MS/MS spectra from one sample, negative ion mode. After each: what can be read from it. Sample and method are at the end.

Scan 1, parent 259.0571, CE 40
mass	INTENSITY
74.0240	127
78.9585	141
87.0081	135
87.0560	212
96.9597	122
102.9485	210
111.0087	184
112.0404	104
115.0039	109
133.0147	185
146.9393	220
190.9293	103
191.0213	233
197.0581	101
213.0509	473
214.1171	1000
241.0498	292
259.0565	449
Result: Ion formula probably C9H11N2O7-. This spectrum alone may not be enough to confirm it. RT = 1.8 min

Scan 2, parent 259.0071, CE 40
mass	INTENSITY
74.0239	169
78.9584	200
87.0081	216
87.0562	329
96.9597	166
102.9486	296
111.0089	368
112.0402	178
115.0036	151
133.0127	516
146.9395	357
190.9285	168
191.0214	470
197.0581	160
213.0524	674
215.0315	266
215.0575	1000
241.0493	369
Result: Composition C7H8NaO9-; not identified further. This ion alone may not settle the call. Some main peaks are unassigned, so the spectrum may be mixed. The spectrum may be mixed. RT = 1.8 min

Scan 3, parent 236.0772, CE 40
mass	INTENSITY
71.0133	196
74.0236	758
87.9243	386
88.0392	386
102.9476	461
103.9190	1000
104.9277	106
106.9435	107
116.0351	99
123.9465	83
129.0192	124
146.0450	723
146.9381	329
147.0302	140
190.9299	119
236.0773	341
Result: Composition C8H14NO7-; not identified further. A better scan would help confirm this. The spectrum may be mixed. RT = 1.8 min

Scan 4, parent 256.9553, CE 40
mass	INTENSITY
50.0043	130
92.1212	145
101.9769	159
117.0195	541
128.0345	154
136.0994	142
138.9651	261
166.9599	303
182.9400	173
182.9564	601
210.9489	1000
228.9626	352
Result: Reads as inorganic or metal-containing ion. Estimated probability 0.80. RT = 2.0 min

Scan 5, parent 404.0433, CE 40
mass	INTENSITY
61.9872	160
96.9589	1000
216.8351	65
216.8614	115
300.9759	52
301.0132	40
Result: Reads as inorganic or metal-containing ion. Estimated probability 0.80. RT = 1.9 min

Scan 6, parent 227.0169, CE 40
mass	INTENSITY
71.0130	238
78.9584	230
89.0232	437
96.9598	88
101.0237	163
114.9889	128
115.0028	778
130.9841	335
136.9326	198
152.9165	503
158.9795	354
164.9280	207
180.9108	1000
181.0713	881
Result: Composition C7H8NaO7-; not identified further. This ion alone may not settle the call. Some main peaks are unassigned, so the spectrum may be mixed. The spectrum may be mixed. RT = 1.9 min

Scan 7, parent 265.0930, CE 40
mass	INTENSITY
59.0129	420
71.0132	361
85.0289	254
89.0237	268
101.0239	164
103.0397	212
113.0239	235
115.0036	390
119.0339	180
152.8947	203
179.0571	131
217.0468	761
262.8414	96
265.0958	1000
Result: Mass differences fit C6H10O4 to 119.0339, C6H10O5 to 103.0397, C6H12O6 to 85.0289. No confident formula. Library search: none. RT = 1.9 min

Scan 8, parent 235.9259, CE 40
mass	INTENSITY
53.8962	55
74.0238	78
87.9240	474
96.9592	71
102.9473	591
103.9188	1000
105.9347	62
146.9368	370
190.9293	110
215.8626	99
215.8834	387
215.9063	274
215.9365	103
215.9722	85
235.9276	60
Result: Reads as inorganic or metal-containing ion. Estimated probability 0.80. RT = 2.0 min

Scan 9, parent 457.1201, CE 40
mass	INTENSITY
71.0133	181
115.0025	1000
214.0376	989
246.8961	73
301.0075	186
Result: Ion formula probably C16H25O15-. Estimated probability 0.85. RT = 1.9 min.
Annotated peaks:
71.0133 C3H3O2-
115.0025 C4H3O4-
Candidates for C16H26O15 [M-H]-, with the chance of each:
O=C(O)CC(O)C(=O)OCC1OC(O)C(O)C(O)C1OC1OC(CO)C(O)C(O)C1O 10%
O=CC(OC1OC(CO)C(O)C(O)C1O)(OC1OC(CO)C(O)C(O)C1O)C(=O)CO 5%
other 85%

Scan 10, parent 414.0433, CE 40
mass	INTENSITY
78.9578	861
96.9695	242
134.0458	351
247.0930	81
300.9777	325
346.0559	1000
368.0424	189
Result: Composition C11H14N5NaO9P-; not identified further. This ion alone may not settle the call. RT = 1.8 min

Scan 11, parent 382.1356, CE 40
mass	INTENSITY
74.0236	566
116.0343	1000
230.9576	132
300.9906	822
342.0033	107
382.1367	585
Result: No confident formula. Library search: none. RT = 1.8 min

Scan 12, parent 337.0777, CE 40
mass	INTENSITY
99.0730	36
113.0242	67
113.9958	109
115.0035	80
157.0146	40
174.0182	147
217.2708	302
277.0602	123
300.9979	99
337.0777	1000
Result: No confident formula. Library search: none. RT = 1.9 min

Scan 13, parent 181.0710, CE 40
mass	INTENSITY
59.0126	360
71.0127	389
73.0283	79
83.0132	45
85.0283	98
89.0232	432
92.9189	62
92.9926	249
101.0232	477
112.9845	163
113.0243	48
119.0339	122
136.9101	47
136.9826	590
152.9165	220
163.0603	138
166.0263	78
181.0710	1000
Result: [M-H]- of C6H14O6; probably Mannitol, OCC(O)C(O)C(O)C(O)CO or a near isomer. Class: Organooxygen compounds. Estimated probability 0.85. RT = 1.8 min.
Annotated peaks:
59.0126 C2H3O2-
71.0127 C3H3O2-
73.0283 C3H5O2-
83.0132 C4H3O2- (C2H10O4 lost)
85.0283 C4H5O2- (C2H8O4 lost)
89.0232 C3H5O3- (C3H8O3 lost)
101.0232 C4H5O3- (C2H8O3 lost)
113.0243 C5H5O3- (CH8O3 lost)
119.0339 C4H7O4- (C2H6O2 lost)
163.0603 C6H11O5- (H2O lost)
181.0710 precursor
Candidates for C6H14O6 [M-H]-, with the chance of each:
Mannitol, OCC(O)C(O)C(O)C(O)CO 85%
other 15%

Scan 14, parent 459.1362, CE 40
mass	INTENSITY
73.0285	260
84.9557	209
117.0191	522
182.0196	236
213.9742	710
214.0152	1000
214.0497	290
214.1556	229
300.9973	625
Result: No confident formula. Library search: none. RT = 1.8 min

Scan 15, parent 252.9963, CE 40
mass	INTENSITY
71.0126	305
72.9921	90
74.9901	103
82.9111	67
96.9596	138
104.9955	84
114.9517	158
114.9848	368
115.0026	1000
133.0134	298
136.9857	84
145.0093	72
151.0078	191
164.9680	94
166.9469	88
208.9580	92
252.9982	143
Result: Ion formula probably C10H5O8-. The spectrum may be mixed. RT = 1.9 min

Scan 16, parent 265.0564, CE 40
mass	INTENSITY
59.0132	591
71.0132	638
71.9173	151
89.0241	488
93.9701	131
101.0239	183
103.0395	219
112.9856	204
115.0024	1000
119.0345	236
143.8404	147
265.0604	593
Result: Mass differences fit C6H8O6 to 89.0241. Formula candidates: C9H13O9- 0.91. Under C9H13O9-: main product ions: 119.0345 C4H7O4-, 115.0024 C4H3O4-, 103.0395 C4H7O3-, 101.0239 C4H5O3-, 89.0241 C3H5O3-, 71.0132 C3H3O2-, 59.0132 C2H3O2-. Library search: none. The spectrum may be mixed. RT = 1.9 min

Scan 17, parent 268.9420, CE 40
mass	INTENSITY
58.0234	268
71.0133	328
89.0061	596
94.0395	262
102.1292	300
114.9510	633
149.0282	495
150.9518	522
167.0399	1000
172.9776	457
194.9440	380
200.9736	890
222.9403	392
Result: Reads as inorganic or metal-containing ion. A better scan would help confirm this. Estimated probability 0.78. The spectrum may be mixed. RT = 2.0 min

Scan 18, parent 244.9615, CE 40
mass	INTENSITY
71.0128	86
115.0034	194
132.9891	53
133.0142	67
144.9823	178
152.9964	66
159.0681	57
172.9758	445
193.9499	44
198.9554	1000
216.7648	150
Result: Reads as inorganic or metal-containing ion. Estimated probability 0.80. RT = 1.9 min

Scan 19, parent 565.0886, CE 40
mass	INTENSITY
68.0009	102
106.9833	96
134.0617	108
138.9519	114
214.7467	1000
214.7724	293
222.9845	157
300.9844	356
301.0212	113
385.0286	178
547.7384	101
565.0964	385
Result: Reads as inorganic or metal-containing ion. Estimated probability 0.65. RT = 1.8 min

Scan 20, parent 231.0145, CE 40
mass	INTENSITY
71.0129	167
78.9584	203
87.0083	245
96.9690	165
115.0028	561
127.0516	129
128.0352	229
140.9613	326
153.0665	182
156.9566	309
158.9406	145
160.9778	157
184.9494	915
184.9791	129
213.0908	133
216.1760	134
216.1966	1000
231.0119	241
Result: Possibly a dimer of the ion at 115.0028. No confident formula. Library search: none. The spectrum may be mixed. RT = 2.0 min

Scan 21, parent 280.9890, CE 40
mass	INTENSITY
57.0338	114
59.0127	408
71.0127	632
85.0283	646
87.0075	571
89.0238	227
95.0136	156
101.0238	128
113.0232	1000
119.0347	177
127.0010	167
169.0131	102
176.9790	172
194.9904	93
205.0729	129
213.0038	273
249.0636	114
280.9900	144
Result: No confident formula. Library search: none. The spectrum may be mixed. RT = 1.9 min

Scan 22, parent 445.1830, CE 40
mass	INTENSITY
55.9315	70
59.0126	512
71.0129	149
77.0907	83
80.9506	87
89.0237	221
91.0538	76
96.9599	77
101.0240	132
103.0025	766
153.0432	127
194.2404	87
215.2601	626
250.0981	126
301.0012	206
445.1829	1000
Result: No confident formula. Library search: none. The spectrum may be mixed. RT = 1.8 min

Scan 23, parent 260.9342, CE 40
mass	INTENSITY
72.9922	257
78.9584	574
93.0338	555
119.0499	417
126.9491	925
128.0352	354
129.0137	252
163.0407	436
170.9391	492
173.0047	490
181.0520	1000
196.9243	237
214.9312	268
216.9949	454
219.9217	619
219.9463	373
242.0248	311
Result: No confident formula. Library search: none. The spectrum may be mixed. RT = 1.9 min

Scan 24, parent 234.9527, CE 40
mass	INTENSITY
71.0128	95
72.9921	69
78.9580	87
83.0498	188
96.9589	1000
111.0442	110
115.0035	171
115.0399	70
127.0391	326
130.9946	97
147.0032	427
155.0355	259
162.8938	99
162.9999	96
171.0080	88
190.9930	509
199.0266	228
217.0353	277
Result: No confident formula. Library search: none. The spectrum may be mixed. RT = 2.0 min

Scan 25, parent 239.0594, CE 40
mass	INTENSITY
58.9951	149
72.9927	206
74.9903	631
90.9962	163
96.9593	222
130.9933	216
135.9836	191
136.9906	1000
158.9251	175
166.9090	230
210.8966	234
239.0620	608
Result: Mass differences fit C6H12O6 to 58.9951. Formula candidates: C8H15O6S- 0.16. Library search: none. RT = 2.0 min

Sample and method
Sample origin: Triticum aestivum
Instrument: Thermo Q Exactive HF-X Orbitrap
Study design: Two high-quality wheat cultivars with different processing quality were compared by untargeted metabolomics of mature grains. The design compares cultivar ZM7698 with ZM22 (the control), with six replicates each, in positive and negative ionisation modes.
This injection: material: grain; strain: Zhengmai 7698; extract: 80% methanol; method: negative polarity, C18; chromatography: Reversed phase; Thermo Hypersil GOLD C18 (100 x 2.1mm, 1.9um)
Project: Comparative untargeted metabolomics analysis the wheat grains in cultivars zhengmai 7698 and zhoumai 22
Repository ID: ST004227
